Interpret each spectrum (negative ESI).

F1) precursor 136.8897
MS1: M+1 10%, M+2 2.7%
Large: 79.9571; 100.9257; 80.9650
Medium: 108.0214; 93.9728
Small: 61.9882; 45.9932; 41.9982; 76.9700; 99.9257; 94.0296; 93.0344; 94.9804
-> Reads as inorganic or metal-containing ion. Estimated probability 0.80. Retention 528 s. Collision energy 35.

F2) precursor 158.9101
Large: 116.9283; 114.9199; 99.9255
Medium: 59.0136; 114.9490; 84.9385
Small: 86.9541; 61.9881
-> Reads as inorganic or metal-containing ion. Estimated probability 0.80. The spectrum may be mixed. Retention 527 s. Collision energy 35.

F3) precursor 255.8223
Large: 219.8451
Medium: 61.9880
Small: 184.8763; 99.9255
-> Reads as inorganic or metal-containing ion. A better scan would help confirm this. Estimated probability 0.78. Retention 529 s. Collision energy 35.

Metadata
Source: Homo sapiens
Mass spectrometer: Thermo Orbitrap Fusion Lumos Tribrid
Preparation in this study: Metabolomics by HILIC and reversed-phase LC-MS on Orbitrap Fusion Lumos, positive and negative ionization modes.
Treatment: rapamycin (mTOR inhibitor)
Material: CAR-T cells
Method: HILIC negative mode
Health: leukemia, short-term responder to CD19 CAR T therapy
Sample metadata: outcome: Short term responders
Dataset: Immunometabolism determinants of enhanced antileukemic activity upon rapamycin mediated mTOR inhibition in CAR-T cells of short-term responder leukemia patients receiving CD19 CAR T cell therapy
